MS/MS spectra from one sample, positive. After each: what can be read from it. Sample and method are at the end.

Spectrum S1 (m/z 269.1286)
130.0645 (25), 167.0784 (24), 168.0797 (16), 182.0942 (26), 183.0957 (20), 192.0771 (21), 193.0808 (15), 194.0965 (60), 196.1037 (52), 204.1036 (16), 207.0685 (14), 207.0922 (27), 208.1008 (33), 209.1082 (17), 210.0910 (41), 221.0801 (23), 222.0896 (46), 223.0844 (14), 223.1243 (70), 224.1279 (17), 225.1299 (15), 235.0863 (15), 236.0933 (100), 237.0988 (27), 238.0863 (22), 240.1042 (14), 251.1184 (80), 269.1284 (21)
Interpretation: Composition C16H17N2O2+; not identified further. A better scan would help confirm this. RT = 152 s

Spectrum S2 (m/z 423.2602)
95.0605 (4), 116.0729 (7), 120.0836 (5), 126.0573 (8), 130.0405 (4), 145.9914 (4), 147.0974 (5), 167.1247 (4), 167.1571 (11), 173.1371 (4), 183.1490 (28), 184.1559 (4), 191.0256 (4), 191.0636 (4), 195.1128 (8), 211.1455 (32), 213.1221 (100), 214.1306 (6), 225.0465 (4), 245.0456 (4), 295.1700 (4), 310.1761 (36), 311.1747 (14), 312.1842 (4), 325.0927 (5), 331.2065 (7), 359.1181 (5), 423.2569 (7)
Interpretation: Composition C21H35N4O5+; not identified further. A better scan would help confirm this. RT = 128 s

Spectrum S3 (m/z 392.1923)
97.0790 (5), 114.1022 (19, C5H12N3+), 115.0888 (5), 118.0664 (5), 120.0518 (5), 120.0812 (60, C8H10N+), 121.0834 (5), 149.0243 (5, C8H5O3+), 160.0760 (11, C10H10NO+), 186.1395 (4), 188.0677 (5, C6H10N3O4+), 190.0938 (14, C5H12N5O3+), 198.0573 (10), 204.0862 (9, C8H14NO5+ loss of C10H12N4), 206.0825 (14, C11H12NO3+ loss of C7H14N4O2), 207.0914 (5, C14H11N2+ loss of C4H15N3O5), 216.0704 (4), 234.0419 (7), 234.0773 (100, C12H12NO4+ loss of C6H14N4O), 235.0821 (20), 262.1523 (5, C9H20N5O4+ loss of C9H6O), 296.1479 (4), 332.1542 (5), 333.1476 (16), 334.1492 (4), 364.1951 (7), 375.1618 (8), 392.1947 (42, C18H26N5O5+ precursor)
Interpretation: Ion C18H26N5O5+, likely [M+H]+ of C18H25N5O5; structure open. Confidence 0.82. RT = 148 s.
Candidates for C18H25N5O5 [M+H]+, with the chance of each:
  Estatin A, N=C(N)NCCCCNC(=O)C(Cc1ccccc1)NC(=O)C1OC1C(=O)O (43%)
  NCCCCN=C(N)NC(=O)C(Cc1ccccc1)NC(=O)C1OC1C(=O)O (12%)
  other (45%)

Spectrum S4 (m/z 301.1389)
96.0461 (14), 98.0599 (11, C5H8NO+), 98.0979 (44), 99.0488 (7), 102.0564 (4), 114.0569 (18), 115.0603 (3), 116.0709 (6, C5H10NO2+ loss of C8H11NO4), 116.1065 (6, C6H14NO+ loss of C7H7NO5), 132.0839 (6), 132.0995 (4), 138.0570 (3), 142.0507 (32, C6H8NO3+ loss of C7H13NO3), 143.0511 (4), 144.1015 (100, C7H14NO2+ loss of C6H7NO4), 149.0979 (4), 158.1187 (39, C8H16NO2+ loss of C5H5NO4), 165.0244 (4), 179.0802 (4), 181.1387 (17), 190.0257 (4), 191.0761 (3), 209.1287 (36, C11H17N2O2+ loss of C2H4O4), 210.1261 (8), 215.0738 (6), 255.1283 (9), 282.0314 (3), 283.0578 (3)
Interpretation: Best ion formula, uncertain: C13H21N2O6+. Confidence 0.67. RT = 156 s

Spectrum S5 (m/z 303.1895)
98.0985 (31), 102.0892 (6), 110.0673 (8), 144.0815 (9, C10H10N+ loss of C4H17NO5), 144.1027 (100, C7H14NO2+ loss of C7H13NO3), 145.1025 (8), 146.1043 (6), 155.0824 (8, C7H11N2O2+ loss of C7H16O3), 158.1151 (26), 175.1488 (6, C13H19+ loss of CH8N2O5), 176.9988 (6), 178.0467 (8), 182.0800 (7), 187.1147 (5), 194.1117 (7), 198.0723 (6), 201.0469 (7), 214.0755 (5), 219.1325 (8), 256.0103 (7), 267.9454 (5), 276.8825 (5), 291.0855 (5), 301.2010 (6)
Interpretation: Ion C14H27N2O5+, likely [M+H]+ of C14H26N2O5; structure open. A better scan would help confirm this. Confidence 0.74. RT = 131 s

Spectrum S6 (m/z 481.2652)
116.0722 (9), 128.0707 (10, C6H10NO2+), 144.1024 (51, C7H14NO2+), 145.0999 (7), 151.0493 (9), 158.1201 (6), 195.0741 (5), 195.1090 (19, C5H15N4O4+), 198.0753 (8), 202.0264 (6), 213.1258 (100, C13H15N3+•), 214.1291 (7), 271.1512 (5, C9H23N2O7+), 273.0587 (7), 281.8834 (7), 310.1878 (19, C13H28NO7+ loss of C10H9N3), 311.1743 (13, C16H25NO5+•), 312.1313 (6), 317.0732 (6), 318.0781 (7), 325.1696 (5), 357.1201 (6), 429.3204 (5), 431.0640 (6), 474.1635 (7)
Interpretation: Ion C23H37N4O7+, likely [M+H]+ of C23H36N4O7; structure open. A better scan would help confirm this. Confidence 0.79. RT = 144 s

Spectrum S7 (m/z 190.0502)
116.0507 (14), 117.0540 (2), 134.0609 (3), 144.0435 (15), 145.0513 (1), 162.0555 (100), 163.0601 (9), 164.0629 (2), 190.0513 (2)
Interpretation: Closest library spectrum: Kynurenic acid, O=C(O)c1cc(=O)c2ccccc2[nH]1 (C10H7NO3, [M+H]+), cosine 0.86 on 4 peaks; too weak to name it. Formula candidates: C10H8NO3+ (45% of fragment height). Top candidate: [M+H]+ of C10H7NO3. Assuming C10H8NO3+: fragment formulas: 162.0555 C9H8NO2+, 116.0507 C8H6N+. Mass differences fit CO to 162.0555, C2H2O3 to 116.0507. RT = 62 s

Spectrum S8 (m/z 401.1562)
98.0577 (3), 115.9639 (2), 124.0452 (4), 126.0597 (2), 129.0160 (3), 132.0952 (3), 144.1029 (8, C7H14NO2+), 145.0699 (2), 158.1186 (3), 163.1127 (3), 166.0503 (6, C8H8NO3+), 177.0878 (2), 178.0496 (6, C9H8NO3+), 181.1362 (4), 209.1276 (18), 213.0708 (4), 213.1224 (3), 214.0712 (9, C9H12NO5+ loss of C8H13NO4), 220.0966 (100, C12H14NO3+ loss of C5H11NO6), 221.1001 (8), 224.0557 (32, C10H10NO5+ loss of C7H15NO4), 225.0556 (4), 237.1168 (6), 242.0611 (7), 248.0819 (4), 270.0568 (3), 287.0504 (2), 383.1451 (3)
Interpretation: Best ion formula, uncertain: C17H25N2O9+. Confidence 0.51. RT = 155 s

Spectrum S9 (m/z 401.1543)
98.0957 (4, C6H12N+), 124.0377 (5), 141.0647 (3), 144.0620 (5), 144.1004 (17), 165.0457 (3), 166.0605 (3), 178.0502 (13, C9H8NO3+), 181.1314 (9), 196.0592 (9), 197.0246 (3), 209.1295 (32, C11H17N2O2+ loss of C6H8O7), 214.0729 (4), 220.0956 (100), 221.0993 (8), 224.0554 (56, C10H10NO5+ loss of C7H15NO4), 225.0534 (3), 237.1221 (6), 242.0646 (6), 255.1334 (10, C12H19N2O4+ loss of C5H6O5), 263.1335 (4), 265.1183 (4), 303.0548 (3), 319.9802 (3), 337.1453 (5), 383.1490 (6), 384.1476 (3), 399.2286 (3)
Interpretation: Best ion formula, uncertain: C17H25N2O9+. Confidence 0.51. RT = 154 s

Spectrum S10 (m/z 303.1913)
98.0984 (28), 110.0731 (7), 132.0854 (5), 144.1021 (100, C7H14NO2+ loss of C7H13NO3), 145.1047 (10), 146.0457 (6, C5H8NO4+ loss of C9H19NO), 146.1022 (5), 147.0477 (5), 158.1190 (17), 159.0917 (6, C10H11N2+ loss of C4H16O5), 177.1259 (4), 179.0933 (5), 183.0029 (4), 184.1760 (4), 186.0769 (4), 188.0734 (4), 197.0960 (5), 205.0534 (4), 205.9978 (4), 226.0345 (4), 246.9783 (3), 247.0951 (5), 257.1007 (4), 301.0692 (4)
Interpretation: Ion C14H27N2O5+, likely [M+H]+ of C14H26N2O5; structure open. A better scan would help confirm this. Confidence 0.80. RT = 138 s

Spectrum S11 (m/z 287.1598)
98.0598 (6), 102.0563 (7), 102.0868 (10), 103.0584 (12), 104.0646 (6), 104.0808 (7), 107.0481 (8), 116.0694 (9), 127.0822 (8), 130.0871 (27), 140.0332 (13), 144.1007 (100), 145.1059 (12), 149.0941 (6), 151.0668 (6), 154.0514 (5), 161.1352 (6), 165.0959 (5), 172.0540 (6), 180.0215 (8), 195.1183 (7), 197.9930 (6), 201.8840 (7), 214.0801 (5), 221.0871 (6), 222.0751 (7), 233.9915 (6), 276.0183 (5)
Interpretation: Ion C13H23N2O5+, likely [M+H]+ of C13H22N2O5; structure open. RT = 70 s

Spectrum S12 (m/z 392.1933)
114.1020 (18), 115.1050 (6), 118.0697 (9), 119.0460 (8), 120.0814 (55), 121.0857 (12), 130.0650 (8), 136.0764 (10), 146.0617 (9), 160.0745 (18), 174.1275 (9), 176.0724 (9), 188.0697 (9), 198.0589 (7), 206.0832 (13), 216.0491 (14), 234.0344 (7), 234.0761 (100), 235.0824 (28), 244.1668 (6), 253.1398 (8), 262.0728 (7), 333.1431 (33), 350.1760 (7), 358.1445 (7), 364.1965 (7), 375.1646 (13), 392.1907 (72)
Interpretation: Formula candidates: C18H26N5O5+ (81% of fragment height). Small ions: 174.1275 C12H16N+, 136.0764 C8H10NO+, 130.0650 C9H8N+, 120.0814 C8H10N+, 114.1020 C5H12N3+. RT = 145 s

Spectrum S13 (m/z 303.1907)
98.0967 (21, C6H12N+), 101.0728 (3), 109.0625 (4), 116.0705 (6, C5H10NO2+ loss of C9H17NO3), 128.0749 (4), 130.0489 (4), 135.0412 (4), 137.0840 (3), 144.1028 (100, C7H14NO2+ loss of C7H13NO3), 145.1039 (8), 151.0847 (5), 158.1209 (22), 158.1462 (3), 182.0285 (4), 184.0302 (3), 191.0959 (4), 195.0298 (4), 209.0729 (4), 223.0342 (4), 223.0762 (4), 238.9315 (3), 258.1028 (5), 273.0343 (3), 275.0811 (3), 276.0126 (4), 284.2662 (3)
Interpretation: Ion C14H27N2O5+, likely [M+H]+ of C14H26N2O5; structure open. A better scan would help confirm this. Confidence 0.80. RT = 132 s

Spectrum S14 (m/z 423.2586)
98.0625 (4), 126.0565 (11), 137.0341 (5, C6H5N2O2+), 146.0577 (5), 167.1218 (10), 183.1503 (66, C10H19N2O+), 191.0109 (5), 195.1182 (12, C15H15+), 209.0806 (4, C11H13O4+), 211.1429 (36), 213.1238 (100, C10H17N2O3+), 214.1246 (11), 216.9875 (4), 225.0696 (5), 235.0941 (4), 265.0464 (5), 300.9848 (6), 308.2133 (6, C20H26N3+ loss of CH9NO5), 310.1718 (28), 311.1991 (8), 312.1717 (5, C18H22N3O2+ loss of C3H13NO3), 313.2043 (6), 331.2157 (14, C20H29NO3+•), 332.2292 (4), 337.1977 (8), 345.9990 (5)
Interpretation: Ion C21H35N4O5+, likely [M+H]+ of C21H34N4O5; structure open. Class: Polypeptides. A better scan would help confirm this. Confidence 0.93. RT = 126 s.
Candidates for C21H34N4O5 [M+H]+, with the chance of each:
  CC(C)CC(N)C(=O)N1CCCC1C(=O)N1CCCC1C(=O)N1CCCC1C(=O)O (in silico) (9%)
  CCC(C)C(N)C(=O)N1CCCC1C(=O)N1CCCC1C(=O)N1CCCC1C(=O)O (in silico) (8%)
  other (83%)

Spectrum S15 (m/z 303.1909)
96.0466 (4), 98.0988 (19), 99.1030 (3), 110.0733 (2), 114.0591 (2), 116.1092 (4), 128.0693 (3), 130.0866 (3), 132.0836 (3), 142.0490 (3), 144.0429 (4), 144.1032 (100, C7H14NO2+ loss of C7H13NO3), 145.1075 (8), 146.1082 (2), 159.0918 (8, C10H11N2+ loss of C4H16O5), 165.0905 (2), 166.0584 (3), 167.0606 (2), 188.0727 (2), 192.1051 (2), 209.1292 (10, C11H17N2O2+ loss of C3H10O3), 211.1581 (2), 219.1231 (2), 220.1041 (2), 221.1405 (2), 228.1376 (2), 295.1371 (2), 301.1677 (2)
Interpretation: Ion C14H27N2O5+, likely [M+H]+ of C14H26N2O5; structure open. A better scan would help confirm this. Confidence 0.75. RT = 159 s

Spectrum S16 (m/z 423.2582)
126.0564 (13), 136.0712 (6, C3H10N3O3+), 137.0440 (8, C4H9O5+), 167.1149 (6, C4H15N4O3+), 167.1536 (7), 175.0270 (7), 178.0552 (5), 183.1514 (30), 184.1526 (5), 195.1133 (27, C10H15N2O2+), 211.1377 (23), 213.1232 (100, C10H17N2O3+), 214.1278 (18), 230.0565 (10, C11H8N3O3+ loss of C10H27NO2), 239.0763 (7), 243.0327 (8), 256.9270 (5), 262.1171 (5), 264.0432 (6), 292.1666 (6, C15H22N3O3+ loss of C6H13NO2), 309.1395 (6), 310.1743 (42), 311.1764 (11), 326.2203 (7), 331.2237 (6, C16H31N2O5+ loss of C5H4N2), 370.8973 (7), 379.1473 (6), 421.1547 (7)
Interpretation: Ion C21H35N4O5+, likely [M+H]+ of C21H34N4O5; structure open. A better scan would help confirm this. Confidence 0.90. RT = 125 s.
Candidates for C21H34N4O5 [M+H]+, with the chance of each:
  CC(C)CC(N)C(=O)N1CCCC1C(=O)N1CCCC1C(=O)N1CCCC1C(=O)O (in silico) (11%)
  CCC(C)C(N)C(=O)N1CCCC1C(=O)N1CCCC1C(=O)N1CCCC1C(=O)O (in silico) (8%)
  other (81%)

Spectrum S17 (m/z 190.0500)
116.0516 (10), 134.0625 (2), 144.0440 (12, C9H6NO+ loss of CH2O2), 145.0498 (2), 162.0558 (100, C9H8NO2+ loss of CO), 163.0584 (11), 190.0467 (2)
Interpretation: Likely Kynurenic acid, O=C(O)c1cc(=O)c2ccccc2[nH]1 (C10H7NO3, [M+H]+). Class: Quinolines and derivatives. Confidence 0.80. RT = 65 s.
Candidates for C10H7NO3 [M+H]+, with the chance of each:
  Kynurenic acid, O=C(O)c1cc(=O)c2ccccc2[nH]1 (80%)
  8-hydroxy-2-quinolinecarboxylic acid, O=C(O)c1ccc2cccc(O)c2n1 (5%)
  other (15%)

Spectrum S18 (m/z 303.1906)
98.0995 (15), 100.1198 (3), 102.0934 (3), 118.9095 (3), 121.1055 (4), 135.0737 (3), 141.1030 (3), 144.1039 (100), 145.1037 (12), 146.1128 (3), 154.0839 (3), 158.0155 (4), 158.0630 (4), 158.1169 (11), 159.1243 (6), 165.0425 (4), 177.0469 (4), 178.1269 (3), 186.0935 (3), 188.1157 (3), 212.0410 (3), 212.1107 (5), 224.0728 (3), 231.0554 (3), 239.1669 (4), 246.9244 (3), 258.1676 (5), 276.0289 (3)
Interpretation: Composition C14H27N2O5+; not identified further. A better scan would help confirm this. Much of the strong signal is not assigned to this ion. RT = 133 s

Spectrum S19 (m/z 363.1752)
115.0443 (7), 116.0724 (25), 130.0519 (22, C8H6N2+•), 132.0830 (13), 136.0647 (22), 140.0756 (17), 156.0723 (9), 158.0457 (7, C6H8NO4+), 174.0758 (19, C7H12NO4+ loss of C8H15NO4), 176.0932 (19), 178.0868 (11, C10H12NO2+ loss of C5H15NO6), 186.0775 (21, C8H12NO4+ loss of C7H15NO4), 188.0919 (15, C8H14NO4+ loss of C7H13NO4), 190.0489 (7), 195.0972 (7, C6H15N2O5+ loss of C9H12O3), 199.1098 (9), 203.1012 (9), 204.0859 (100, C8H14NO5+ loss of C7H13NO3), 205.1020 (10), 214.0777 (9), 220.0847 (8), 220.1069 (7), 222.0726 (8), 240.0604 (8), 246.0265 (7), 247.0796 (8), 301.0685 (12), 305.1657 (13)
Interpretation: Best ion formula, uncertain: C15H27N2O8+. A better scan would help confirm this. Confidence 0.81. RT = 149 s

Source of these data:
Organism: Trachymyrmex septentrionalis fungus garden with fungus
Mass spectrometer: maXis
Extract: dichloromethane-methanol 2:1
Material: fungus garden
Method: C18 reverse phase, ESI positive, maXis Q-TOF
Strain: JKS1884
Project: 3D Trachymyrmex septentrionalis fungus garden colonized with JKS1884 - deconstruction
